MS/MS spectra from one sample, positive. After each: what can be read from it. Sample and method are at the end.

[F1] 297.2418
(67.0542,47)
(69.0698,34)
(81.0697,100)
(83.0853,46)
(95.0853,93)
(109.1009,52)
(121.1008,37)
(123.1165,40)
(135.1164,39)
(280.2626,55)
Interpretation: A weak lead: FA 18:1;O2, C18H34O4, [M+H-H2O]+. Retention time: 6.0 min.

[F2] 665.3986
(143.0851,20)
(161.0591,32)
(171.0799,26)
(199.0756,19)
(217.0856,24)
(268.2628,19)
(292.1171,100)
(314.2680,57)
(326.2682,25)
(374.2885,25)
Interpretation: Formula candidates: C35H57N2O10+ (95% of fragment height). Low-mass fragments fit 143.0851 C11H11+. Retention time: 6.0 min.

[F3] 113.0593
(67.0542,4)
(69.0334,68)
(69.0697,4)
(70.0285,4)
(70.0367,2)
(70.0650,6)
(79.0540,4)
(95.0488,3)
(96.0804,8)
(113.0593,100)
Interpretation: Tentatively (Hydroxyethyl)methacrylate, C=C(C)C(=O)OCCO (C6H10O3, [M+H-H2O]+). Retention time: 6.0 min.
Possible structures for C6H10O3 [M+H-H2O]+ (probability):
  (Hydroxyethyl)methacrylate, C=C(C)C(=O)OCCO (67%)
  something else (33%)

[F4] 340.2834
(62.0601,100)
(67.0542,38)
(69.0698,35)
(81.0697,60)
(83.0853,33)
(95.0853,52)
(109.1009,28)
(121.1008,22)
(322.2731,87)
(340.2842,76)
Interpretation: A weak lead: NAE 18:2;O, C20H37NO3, [M+H]+. Retention time: 6.1 min.

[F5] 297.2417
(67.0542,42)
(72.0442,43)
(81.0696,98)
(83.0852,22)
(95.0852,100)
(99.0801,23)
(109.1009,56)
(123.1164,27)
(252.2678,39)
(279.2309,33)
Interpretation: A weak lead: FA 18:1;O2, C18H34O4, [M+H-H2O]+. Retention time: 6.2 min.

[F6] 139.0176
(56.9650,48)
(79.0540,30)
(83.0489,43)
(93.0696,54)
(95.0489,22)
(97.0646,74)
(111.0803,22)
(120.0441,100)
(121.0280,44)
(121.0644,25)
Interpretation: Reads as calcium adduct ion (CaC4H7N2O+). This scan alone may not settle the call. Retention time: 6.3 min.

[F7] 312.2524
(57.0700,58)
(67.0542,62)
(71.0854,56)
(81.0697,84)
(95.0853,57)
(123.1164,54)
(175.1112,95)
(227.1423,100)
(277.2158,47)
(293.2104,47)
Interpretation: Ion formula C18H34NO3+; adduct and structure open. Retention time: 6.3 min.

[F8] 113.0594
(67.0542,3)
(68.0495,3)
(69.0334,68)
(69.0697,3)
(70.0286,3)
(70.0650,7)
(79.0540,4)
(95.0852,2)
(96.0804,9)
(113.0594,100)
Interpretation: Low-mass fragments fit 79.0540 C6H7+, 69.0334 C4H5O+. Retention time: 6.3 min.

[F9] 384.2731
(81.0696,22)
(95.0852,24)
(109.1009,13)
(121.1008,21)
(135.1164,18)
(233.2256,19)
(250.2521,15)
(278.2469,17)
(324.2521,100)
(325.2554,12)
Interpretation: C21H38NO5+; most likely C21H37NO5 as [M+H]+. No structure assigned. Likely class: Carboxylic acids and derivatives. Retention time: 6.4 min.

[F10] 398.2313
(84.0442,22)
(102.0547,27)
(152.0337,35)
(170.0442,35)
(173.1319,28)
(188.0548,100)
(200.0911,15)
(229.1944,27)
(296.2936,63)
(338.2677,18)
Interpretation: C24H32NO4+; most likely C24H31NO4 as [M+H]+. No structure assigned. Retention time: 6.4 min.
Possible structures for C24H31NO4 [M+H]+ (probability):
  Altercrasin E, CC=CC1C=C2C=CC3CC(C)CCC3C2(C)C(=O)C12C(=O)NC(C(C)O)C2=O (15%)
  CC=CC=CC1C=CC2CC(C)C=CC2C1(C)C(O)=C1C(=O)NC(C(C)O)C1=O (in silico) (10%)
  something else (75%)

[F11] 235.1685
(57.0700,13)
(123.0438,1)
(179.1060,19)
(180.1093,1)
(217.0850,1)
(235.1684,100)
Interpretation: [M+H]+ of C15H22O2, probably 3,5-Ditert-butyl-4-hydroxybenzaldehyde, CC(C)(C)c1cc(C=O)cc(C(C)(C)C)c1O. Retention time: 6.5 min.
Possible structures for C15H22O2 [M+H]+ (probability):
  3,5-Ditert-butyl-4-hydroxybenzaldehyde, CC(C)(C)c1cc(C=O)cc(C(C)(C)C)c1O (88%)
  3,5-Di-tert-butylsalicylaldehyde, CC(C)(C)c1cc(C=O)c(O)c(C(C)(C)C)c1 (6%)
  something else (6%)

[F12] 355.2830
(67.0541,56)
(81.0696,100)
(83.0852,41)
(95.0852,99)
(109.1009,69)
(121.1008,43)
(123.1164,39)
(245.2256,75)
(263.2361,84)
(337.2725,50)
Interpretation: C21H39O4+; most likely C21H38O4 as [M+H]+. No structure assigned. Retention time: 6.5 min.

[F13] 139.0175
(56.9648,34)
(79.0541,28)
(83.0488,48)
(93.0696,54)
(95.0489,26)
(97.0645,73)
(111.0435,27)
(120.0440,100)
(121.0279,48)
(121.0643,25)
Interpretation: Reads as calcium adduct ion (CaC4H7N2O+). This scan alone may not settle the call. Retention time: 6.6 min.

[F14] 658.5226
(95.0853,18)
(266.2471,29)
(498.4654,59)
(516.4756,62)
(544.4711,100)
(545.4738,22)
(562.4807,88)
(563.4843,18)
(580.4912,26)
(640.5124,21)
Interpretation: C37H72NO8+; most likely C37H71NO8 as [M+H]+. No structure assigned. Retention time: 6.6 min.

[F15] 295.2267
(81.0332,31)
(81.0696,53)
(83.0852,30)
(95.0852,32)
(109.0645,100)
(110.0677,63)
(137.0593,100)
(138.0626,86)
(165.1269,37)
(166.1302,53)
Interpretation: C18H31O3+; most likely C18H30O3 as [M+H]+. No structure assigned. Retention time: 6.7 min.

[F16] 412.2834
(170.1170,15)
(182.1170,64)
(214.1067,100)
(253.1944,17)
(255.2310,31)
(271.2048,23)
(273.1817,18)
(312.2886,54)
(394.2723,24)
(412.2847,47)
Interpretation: Ion formula probably C26H38NO3+. Retention time: 6.7 min.

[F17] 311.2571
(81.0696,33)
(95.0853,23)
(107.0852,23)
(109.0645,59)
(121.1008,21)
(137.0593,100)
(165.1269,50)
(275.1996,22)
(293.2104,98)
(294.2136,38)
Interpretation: C19H35O3+; most likely C19H34O3 as [M+H]+. No structure assigned. Retention time: 6.7 min.

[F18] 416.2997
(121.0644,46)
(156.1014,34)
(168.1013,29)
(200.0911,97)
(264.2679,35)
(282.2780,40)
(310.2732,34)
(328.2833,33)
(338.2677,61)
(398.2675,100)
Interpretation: C22H42NO6+; most likely C22H41NO6 as [M+H]+. No structure assigned. This scan alone may not settle the call. Retention time: 6.7 min.

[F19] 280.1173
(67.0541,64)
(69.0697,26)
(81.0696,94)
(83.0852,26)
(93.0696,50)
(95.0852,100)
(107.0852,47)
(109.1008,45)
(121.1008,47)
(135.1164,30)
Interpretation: Ion formula probably C14H18NO5+. Retention time: 6.7 min.
Possible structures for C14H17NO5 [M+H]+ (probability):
  C=C1C(O)C2(C(=O)N1OC)C(=CCC)C=CC(=O)C2O (20%)
  something else (80%)

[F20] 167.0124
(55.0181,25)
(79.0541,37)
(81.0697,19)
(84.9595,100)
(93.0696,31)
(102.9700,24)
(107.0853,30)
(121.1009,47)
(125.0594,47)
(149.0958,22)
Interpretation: Ion formula probably C11H3O2+. May be an in-source fragment. Some main peaks are unassigned, so the spectrum may be mixed. Retention time: 6.8 min.

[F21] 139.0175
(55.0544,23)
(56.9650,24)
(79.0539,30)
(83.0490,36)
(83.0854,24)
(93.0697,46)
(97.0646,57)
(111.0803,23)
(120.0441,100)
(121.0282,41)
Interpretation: Low-mass fragments fit 55.0544 C4H7+. Retention time: 7.0 min.

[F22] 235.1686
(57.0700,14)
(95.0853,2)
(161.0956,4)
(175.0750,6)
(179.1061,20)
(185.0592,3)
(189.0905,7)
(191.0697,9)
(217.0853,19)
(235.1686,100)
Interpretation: C15H23O2+; most likely C15H22O2 as [M+H]+. No structure assigned. Retention time: 7.0 min.

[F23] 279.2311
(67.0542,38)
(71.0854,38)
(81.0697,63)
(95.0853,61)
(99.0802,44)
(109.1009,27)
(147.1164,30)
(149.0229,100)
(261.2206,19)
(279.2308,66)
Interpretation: Ion formula C18H31O2+; adduct and structure open. Retention time: 7.0 min.

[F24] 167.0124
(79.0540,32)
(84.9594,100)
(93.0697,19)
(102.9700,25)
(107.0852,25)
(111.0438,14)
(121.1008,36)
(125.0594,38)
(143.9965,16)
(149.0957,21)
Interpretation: Ion formula probably C11H3O2+. May be an in-source fragment. Some main peaks are unassigned, so the spectrum may be mixed. Retention time: 7.1 min.

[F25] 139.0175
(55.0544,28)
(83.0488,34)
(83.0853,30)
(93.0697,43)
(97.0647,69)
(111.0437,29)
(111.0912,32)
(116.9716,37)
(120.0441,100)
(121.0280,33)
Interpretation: Low-mass fragments fit 55.0544 C4H7+. Retention time: 7.2 min.

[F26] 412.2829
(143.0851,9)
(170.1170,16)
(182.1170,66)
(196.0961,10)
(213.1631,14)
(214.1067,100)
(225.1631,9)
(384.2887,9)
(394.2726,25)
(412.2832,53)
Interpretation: Ion formula C26H38NO3+; adduct and structure open. Likely class: Prenol lipids. Retention time: 7.4 min.

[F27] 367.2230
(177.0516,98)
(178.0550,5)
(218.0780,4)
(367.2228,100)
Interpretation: Ion formula probably C22H32NaO3+. Likely class: Prenol lipids. Retention time: 7.4 min.
Possible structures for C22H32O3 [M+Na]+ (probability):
  Tricycloalternarene 4a, COC1CCC(=O)C2=C1OC1(C)CC=C(C(C)CCC=C(C)C)C1C2 (19%)
  Tricycloalternarene 4b, COC1CCC2=C(CC3C(C(C)CCC=C(C)C)=CCC3(C)O2)C1=O (16%)
  something else (65%)

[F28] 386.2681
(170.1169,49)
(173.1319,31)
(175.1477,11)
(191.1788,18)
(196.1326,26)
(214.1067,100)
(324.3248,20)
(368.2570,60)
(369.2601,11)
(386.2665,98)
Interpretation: C24H36NO3+; most likely C24H35NO3 as [M+H]+. No structure assigned. Retention time: 7.4 min.

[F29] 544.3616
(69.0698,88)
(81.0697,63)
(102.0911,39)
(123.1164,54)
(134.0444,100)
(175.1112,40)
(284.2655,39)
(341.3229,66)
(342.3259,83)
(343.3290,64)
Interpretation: C32H50NO6+; most likely C32H49NO6 as [M+H]+. No structure assigned. This scan alone may not settle the call. Retention time: 7.4 min.

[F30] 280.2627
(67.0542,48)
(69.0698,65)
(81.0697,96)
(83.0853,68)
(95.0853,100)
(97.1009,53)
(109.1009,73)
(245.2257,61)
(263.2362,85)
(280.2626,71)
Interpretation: A weak lead: FA 18:2 amide, C18H33NO, [M+H]+. Retention time: 7.5 min.

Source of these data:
Sample origin: Alternaria
Instrument: Q Exactive
Study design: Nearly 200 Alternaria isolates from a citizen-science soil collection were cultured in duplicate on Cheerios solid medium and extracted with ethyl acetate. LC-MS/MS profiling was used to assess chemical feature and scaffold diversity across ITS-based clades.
Sample metadata: method: C18 reverse phase, positive ESI, Q Exactive; time: 3 weeks; extract: ethyl acetate; material: fungal culture extract
Title: Chemical and Genetic Fungal Diversity
